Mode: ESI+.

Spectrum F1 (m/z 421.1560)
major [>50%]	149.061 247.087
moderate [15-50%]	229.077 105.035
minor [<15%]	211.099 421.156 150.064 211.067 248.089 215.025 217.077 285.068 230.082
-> Formula candidates: C15H25N4O10+ (score 0.11, explains 100%). Eluted at 3.8 min.

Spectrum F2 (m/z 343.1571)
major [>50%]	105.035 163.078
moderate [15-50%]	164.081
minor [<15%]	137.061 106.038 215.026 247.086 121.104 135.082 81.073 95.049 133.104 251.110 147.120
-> C20H23O5+; most likely C20H22O5 as [M+H]+. No structure assigned. A better scan would help confirm this. Estimated probability 0.90. Eluted at 3.8 min.
Assigned peaks: 95.049 = C6H7O+ | 105.035 = C7H5O+ | 135.082 = C9H11O+ | 137.061 = C8H9O2+ | 163.078 = C10H11O2+ | 251.110 = C17H15O2+ (C3H8O3 lost)
Chance of each structure for C20H22O5 [M+H]+: Di(propylene glycol) dibenzoate, CC(COCC(C)OC(=O)c1ccccc1)OC(=O)c1ccccc1: 0.20 | 3-(3-benzoyloxypropoxy)propyl benzoate, O=C(OCCCOCCCOC(=O)c1ccccc1)c1ccccc1: 0.07 | other: 0.73

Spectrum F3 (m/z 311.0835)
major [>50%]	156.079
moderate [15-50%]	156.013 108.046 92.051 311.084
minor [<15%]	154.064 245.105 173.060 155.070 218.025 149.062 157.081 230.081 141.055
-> Likely Sulfadimethoxine, COc1cc(NS(=O)(=O)c2ccc(N)cc2)nc(OC)n1 (C12H14N4O4S, [M+H]+). Likely class: Benzene and substituted derivatives. A better scan would help confirm this. Estimated probability 0.73. Eluted at 3.9 min.
Assigned peaks: 92.051 = C6H6N+ (*c1ccc(N)cc1) | 108.046 = C6H6NO+ | 141.055 = C7H9O3+ | 155.070 = C8H11O3+ | 156.013 = C6H6NO2S+ (*S(=O)(=O)c1ccc(N)cc1) | 245.105 = C12H13N4O2+ (H2O2S lost) | 311.084 = precursor
Chance of each structure for C12H14N4O4S [M+H]+: Sulfadimethoxine, COc1cc(NS(=O)(=O)c2ccc(N)cc2)nc(OC)n1: 0.73 | sulphamoprine, COc1cc(OC)nc(NS(=O)(=O)c2ccc(N)cc2)n1: 0.08 | Sulfadoxine, COc1ncnc(NS(=O)(=O)c2ccc(N)cc2)c1OC: 0.05 | other: 0.14

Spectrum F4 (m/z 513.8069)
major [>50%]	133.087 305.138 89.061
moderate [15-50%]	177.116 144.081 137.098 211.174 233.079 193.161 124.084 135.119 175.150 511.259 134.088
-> Low-mass fragments fit 137.098 C9H13O+, 89.061 C4H9O2+. Possible markers: 89.061 (polyethylene glycol unit). Eluted at 3.9 min.

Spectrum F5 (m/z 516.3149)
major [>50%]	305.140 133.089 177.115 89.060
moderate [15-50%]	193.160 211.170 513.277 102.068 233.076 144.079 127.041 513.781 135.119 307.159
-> Ion formula probably C26H46NO9+. A better scan would help confirm this. Estimated probability 0.72. Eluted at 3.9 min.
Assigned peaks: 89.060 = C4H9O2+ | 135.119 = C10H15+ | 144.079 = C10H10N+ | 193.160 = C13H21O+ | 211.170 = C13H23O2+

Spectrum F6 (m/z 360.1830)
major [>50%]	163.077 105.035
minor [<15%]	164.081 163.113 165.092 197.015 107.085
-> Tentatively Di(propylene glycol) dibenzoate, CC(COCC(C)OC(=O)c1ccccc1)OC(=O)c1ccccc1 (C20H22O5, [M+NH4]+). Likely class: Benzene and substituted derivatives. Estimated probability 0.62. Eluted at 4.0 min.
Assigned peaks: 105.035 = C7H5O+ | 107.085 = C8H11+ | 163.077 = C10H11O2+ | 163.113 = C11H15O+ | 165.092 = C10H13O2+
Chance of each structure for C20H22O5 [M+NH4]+: Di(propylene glycol) dibenzoate, CC(COCC(C)OC(=O)c1ccccc1)OC(=O)c1ccccc1: 0.62 | 2-(2-benzoyloxypropoxy)propyl benzoate, CC(COC(=O)c1ccccc1)OCC(C)OC(=O)c1ccccc1: 0.14 | 2-(1-benzoyloxypropan-2-yloxy)propyl benzoate, CC(COC(=O)c1ccccc1)OC(C)COC(=O)c1ccccc1: 0.06 | 3-(3-benzoyloxypropoxy)propyl benzoate, O=C(OCCCOCCCOC(=O)c1ccccc1)c1ccccc1: 0.04 | other: 0.14

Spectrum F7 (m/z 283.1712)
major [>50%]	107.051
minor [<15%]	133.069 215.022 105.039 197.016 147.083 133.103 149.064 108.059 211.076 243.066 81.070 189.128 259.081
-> Ion formula probably C19H23O2+. A better scan would help confirm this. Estimated probability 0.73. Eluted at 4.1 min.
Assigned peaks: 81.070 = C6H9+ | 107.051 = C7H7O+ | 133.103 = C10H13+ | 189.128 = C13H17O+ (C6H6O lost) | 211.076 = C14H11O2+ (C5H12 lost)

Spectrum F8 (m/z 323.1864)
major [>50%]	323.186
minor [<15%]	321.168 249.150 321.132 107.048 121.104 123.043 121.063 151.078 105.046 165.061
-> Ion formula probably C18H27O5+. A better scan would help confirm this. Eluted at 4.1 min.

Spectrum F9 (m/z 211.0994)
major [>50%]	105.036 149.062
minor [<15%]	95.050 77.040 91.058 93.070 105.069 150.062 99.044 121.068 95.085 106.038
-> Ion formula probably C11H15O4+. A better scan would help confirm this. Some main peaks are unassigned, so the spectrum may be mixed. Eluted at 4.1 min.

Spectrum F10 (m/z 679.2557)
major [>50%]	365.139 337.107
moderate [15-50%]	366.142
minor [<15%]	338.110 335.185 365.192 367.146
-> Formula candidates: C40H39O10+ (score 0.23, explains 97%). Eluted at 4.3 min.

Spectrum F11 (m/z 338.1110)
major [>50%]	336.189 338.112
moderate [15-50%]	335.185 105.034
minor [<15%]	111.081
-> Ion formula probably C18H18NaO5+. What was isolated is the M+1 isotope of that ion. Eluted at 4.3 min.

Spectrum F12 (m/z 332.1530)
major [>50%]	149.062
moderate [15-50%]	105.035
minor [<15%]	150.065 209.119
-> Likely Diethylene glycol dibenzoate, O=C(OCCOCCOC(=O)c1ccccc1)c1ccccc1 (C18H18O5, [M+NH4]+). Likely class: Benzene and substituted derivatives. A better scan would help confirm this. Estimated probability 0.78. Eluted at 4.3 min.
Assigned peaks: 105.035 = C7H5O+ benzoyl | 149.062 = C9H9O2+ (*CCOC(=O)c1ccccc1) | 209.119 = C12H17O3+
Chance of each structure for C18H18O5 [M+NH4]+: Diethylene glycol dibenzoate, O=C(OCCOCCOC(=O)c1ccccc1)c1ccccc1: 0.78 | other: 0.22

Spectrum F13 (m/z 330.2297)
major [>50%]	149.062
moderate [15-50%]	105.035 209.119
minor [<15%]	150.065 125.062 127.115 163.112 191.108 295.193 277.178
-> C17H32NO5+; most likely C17H28O5 as [M+NH4]+. No structure assigned. A better scan would help confirm this. Estimated probability 0.76. Eluted at 4.3 min.
Assigned peaks: 105.035 = C7H5O+ | 125.062 = C7H9O2+ | 149.062 = C9H9O2+

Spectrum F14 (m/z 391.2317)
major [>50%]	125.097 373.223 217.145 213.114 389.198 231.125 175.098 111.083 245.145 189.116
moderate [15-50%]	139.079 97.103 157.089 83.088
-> Ion formula probably C19H35O8+. Eluted at 4.4 min.
Assigned peaks: 83.088 = C6H11+ | 97.103 = C7H13+ | 111.083 = C7H11O+ | 125.097 = C8H13O+ | 175.098 = C8H15O4+ | 213.114 = C11H17O4+ | 217.145 = C11H21O4+ | 231.125 = C11H19O5+ | 373.223 = C19H33O7+ (H2O lost)

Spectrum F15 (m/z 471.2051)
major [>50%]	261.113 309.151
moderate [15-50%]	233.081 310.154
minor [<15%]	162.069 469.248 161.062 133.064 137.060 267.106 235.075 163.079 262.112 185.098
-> Ion formula probably C24H32NaO8+. A better scan would help confirm this. Estimated probability 0.67. Eluted at 4.5 min.
Assigned peaks: 137.060 = C8H9O2+ | 161.062 = C10H9O2+ | 185.098 = C13H13O+ | 267.106 = C10H19O8+ | 309.151 = C20H21O3+

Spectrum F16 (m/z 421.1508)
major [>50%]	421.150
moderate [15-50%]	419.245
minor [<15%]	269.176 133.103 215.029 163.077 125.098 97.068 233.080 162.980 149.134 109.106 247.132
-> Ion formula probably C19H26NaO9+. A better scan would help confirm this. Eluted at 4.5 min.

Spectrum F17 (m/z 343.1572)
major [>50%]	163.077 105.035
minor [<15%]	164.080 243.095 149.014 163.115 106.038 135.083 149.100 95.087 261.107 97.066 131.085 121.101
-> Tentatively Di(propylene glycol) dibenzoate, CC(COCC(C)OC(=O)c1ccccc1)OC(=O)c1ccccc1 (C20H22O5, [M+H]+). Likely class: Benzene and substituted derivatives. Estimated probability 0.59. Eluted at 4.5 min.
Assigned peaks: 95.087 = C7H11+ | 97.066 = C6H9O+ | 105.035 = C7H5O+ | 131.085 = C10H11+ | 163.077 = C10H11O2+
Chance of each structure for C20H22O5 [M+H]+: Di(propylene glycol) dibenzoate, CC(COCC(C)OC(=O)c1ccccc1)OC(=O)c1ccccc1: 0.59 | 2-(2-benzoyloxypropoxy)propyl benzoate, CC(COC(=O)c1ccccc1)OCC(C)OC(=O)c1ccccc1: 0.11 | 3-(3-benzoyloxypropoxy)propyl benzoate, O=C(OCCCOCCCOC(=O)c1ccccc1)c1ccccc1: 0.10 | 2-(1-benzoyloxypropan-2-yloxy)propyl benzoate, CC(COC(=O)c1ccccc1)OC(C)COC(=O)c1ccccc1: 0.09 | other: 0.11

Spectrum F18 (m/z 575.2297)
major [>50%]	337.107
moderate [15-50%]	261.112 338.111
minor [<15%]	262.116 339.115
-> Ion formula probably C31H36NaO9+. Estimated probability 0.60. Eluted at 4.5 min.

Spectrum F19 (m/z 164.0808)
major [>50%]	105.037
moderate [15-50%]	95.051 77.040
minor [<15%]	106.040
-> Ion formula probably C10H11O2+. What was isolated is the M+1 isotope of that ion. Eluted at 4.5 min.

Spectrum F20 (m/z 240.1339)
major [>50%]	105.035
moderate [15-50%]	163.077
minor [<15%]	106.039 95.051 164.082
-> Formula candidates: C11H18N3O3+ (score 0.77, explains 100%). The first would be C11H17N3O3 as [M+H]+. Under C11H18N3O3+: fragment formulas: 163.077 C10H11O2+, 105.035 C7H5O+, 95.051 C6H7O+. Eluted at 4.5 min.

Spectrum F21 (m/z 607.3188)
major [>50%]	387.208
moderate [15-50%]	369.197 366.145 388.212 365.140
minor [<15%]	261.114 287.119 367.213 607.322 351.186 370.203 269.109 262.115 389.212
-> Formula candidates: C29H53O9P2+ (score 0.14, explains 98%). Eluted at 4.7 min.

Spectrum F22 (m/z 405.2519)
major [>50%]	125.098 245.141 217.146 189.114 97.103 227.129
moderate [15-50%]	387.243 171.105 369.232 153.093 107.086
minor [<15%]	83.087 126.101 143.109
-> Ion formula probably C20H37O8+. Eluted at 4.7 min.
Assigned peaks: 83.087 = C6H11+ | 97.103 = C7H13+ | 107.086 = C8H11+ | 125.098 = C8H13O+ | 143.109 = C8H15O2+ | 153.093 = C9H13O2+ | 189.114 = C9H17O4+ | 217.146 = C11H21O4+ | 227.129 = C12H19O4+ | 245.141 = C12H21O5+ | 369.232 = C20H33O6+ (2 H2O lost)

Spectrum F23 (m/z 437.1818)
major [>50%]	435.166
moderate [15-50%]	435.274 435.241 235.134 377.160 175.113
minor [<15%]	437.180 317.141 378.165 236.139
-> Ion formula probably C20H30NaO9+. A better scan would help confirm this. Eluted at 4.8 min.

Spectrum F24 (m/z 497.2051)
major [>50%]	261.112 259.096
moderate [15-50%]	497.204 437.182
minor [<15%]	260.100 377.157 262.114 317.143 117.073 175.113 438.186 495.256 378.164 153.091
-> C22H34NaO11+; most likely C22H34O11 as [M+Na]+. No structure assigned. A better scan would help confirm this. Estimated probability 0.83. Eluted at 4.8 min.
Assigned peaks: 153.091 = C9H13O2+ | 175.113 = C12H15O+ | 317.143 = C11H25O10+ | 497.204 = precursor

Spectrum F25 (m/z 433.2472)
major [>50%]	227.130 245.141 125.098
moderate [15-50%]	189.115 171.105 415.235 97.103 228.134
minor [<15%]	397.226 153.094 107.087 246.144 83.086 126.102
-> Reads as magnesium adduct ion (MgC18H39N3O5S+). Estimated probability 0.54. Eluted at 4.9 min.

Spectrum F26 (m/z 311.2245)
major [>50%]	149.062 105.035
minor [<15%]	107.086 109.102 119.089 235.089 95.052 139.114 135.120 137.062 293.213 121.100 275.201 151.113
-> Ion formula probably C18H31O4+. Estimated probability 0.82. Eluted at 4.9 min.
Assigned peaks: 105.035 = C7H5O+ | 107.086 = C8H11+ | 109.102 = C8H13+ | 121.100 = C9H13+ | 137.062 = C8H9O2+ | 149.062 = C9H9O2+ | 151.113 = C10H15O+ | 275.201 = C18H27O2+ (2 H2O lost) | 293.213 = C18H29O3+ (H2O lost)

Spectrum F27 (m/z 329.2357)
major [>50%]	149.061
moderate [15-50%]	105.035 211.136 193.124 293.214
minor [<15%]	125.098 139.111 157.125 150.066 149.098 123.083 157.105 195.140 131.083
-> Tentatively the lipid FA 18:2;O3 (C18H32O5, [M+H]+). Estimated probability 0.57. Eluted at 5.0 min.
Assigned peaks: 105.035 = C7H5O+ | 125.098 = C8H13O+ | 139.111 = C9H15O+ | 149.061 = C9H9O2+ | 195.140 = C12H19O2+ | 211.136 = C12H19O3+ | 293.214 = C18H29O3+ (2 H2O lost)

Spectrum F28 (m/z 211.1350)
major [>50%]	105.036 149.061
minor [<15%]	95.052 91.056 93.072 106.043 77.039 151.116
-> The ion is C12H19O3+. A better scan would help confirm this. Some main peaks are unassigned, so the spectrum may be mixed. Eluted at 5.0 min.

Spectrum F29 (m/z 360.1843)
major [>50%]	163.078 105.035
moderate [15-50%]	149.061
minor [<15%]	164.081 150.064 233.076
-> The ion is C20H26NO5+. A better scan would help confirm this. Some main peaks are unassigned, so the spectrum may be mixed. Eluted at 5.0 min.

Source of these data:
Species: Homo sapiens
Acquired on: maXis
Preparation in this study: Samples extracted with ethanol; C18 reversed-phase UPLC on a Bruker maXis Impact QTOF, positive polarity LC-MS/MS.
Method: C18 RP-UPLC maXis Impact positive mode
Material: skin swab
Clinical group: healthy late preterm infant
Tags: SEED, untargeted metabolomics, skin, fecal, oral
